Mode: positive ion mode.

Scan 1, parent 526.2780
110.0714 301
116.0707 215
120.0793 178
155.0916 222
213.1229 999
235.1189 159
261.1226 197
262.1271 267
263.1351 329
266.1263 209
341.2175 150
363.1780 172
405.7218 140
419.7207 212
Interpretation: Low-mass fragments fit 116.0707 C5H10NO2+. No confident formula. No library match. Retention 88 s.

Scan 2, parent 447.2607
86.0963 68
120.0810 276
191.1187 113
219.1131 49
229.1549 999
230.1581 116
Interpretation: C23H35N4O5+; most likely C23H34N4O5 as [M+H]+. No structure assigned. (p = 0.86). Retention 156 s.
Assigned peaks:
  86.0963 C5H12N+
  191.1187 C11H15N2O+
  219.1131 C12H15N2O2+
  229.1549 C11H21N2O3+

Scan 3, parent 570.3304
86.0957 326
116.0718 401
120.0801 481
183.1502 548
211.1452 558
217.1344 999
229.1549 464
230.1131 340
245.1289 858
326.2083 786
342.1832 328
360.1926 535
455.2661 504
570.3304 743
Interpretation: Low-mass fragments fit 86.0957 C5H12N+. Possible markers: 86.0957 (leucine or isoleucine immonium). No confident formula. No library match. Retention 162 s.

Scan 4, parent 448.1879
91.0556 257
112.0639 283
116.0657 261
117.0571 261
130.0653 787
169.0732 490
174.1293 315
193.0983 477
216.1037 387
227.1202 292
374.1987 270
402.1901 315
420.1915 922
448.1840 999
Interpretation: Ion formula probably C25H26N3O5+. A better scan would help confirm this. (p = 0.81). Retention 200 s.
Assigned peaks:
  117.0571 C8H7N+•
  130.0653 C9H8N+
  169.0732 C8H11NO3+•
  193.0983 C10H13N2O2+
  374.1987 C24H26N2O2+•
  420.1915 C24H26N3O4+ (CO lost)
  448.1840 C25H26N3O5+ (precursor)

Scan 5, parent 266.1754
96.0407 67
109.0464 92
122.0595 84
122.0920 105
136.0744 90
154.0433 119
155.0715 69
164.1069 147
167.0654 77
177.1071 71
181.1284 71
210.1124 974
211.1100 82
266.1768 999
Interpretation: C15H24NO3+; most likely C15H23NO3 as [M+H]+. No structure assigned. (p = 0.84). Retention 204 s.
Assigned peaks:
  122.0595 C7H8NO+
  136.0744 C8H10NO+
  164.1069 C10H14NO+
  210.1124 C11H16NO3+ (C4H8 lost)
  266.1768 C15H24NO3+ (precursor)

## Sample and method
Source given for the study: Homo sapiens
MS platform: maXis
Study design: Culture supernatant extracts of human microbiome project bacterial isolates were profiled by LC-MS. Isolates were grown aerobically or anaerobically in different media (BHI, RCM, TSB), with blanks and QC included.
Material: culture supernatant
Method: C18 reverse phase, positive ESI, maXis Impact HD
Setting: anaerobic
Medium: tryptic soy broth
Strain: Bacteroides sp. 4 1 36
Extract: SPE, 100% methanol elution
Title: HMP cultures full set
Repository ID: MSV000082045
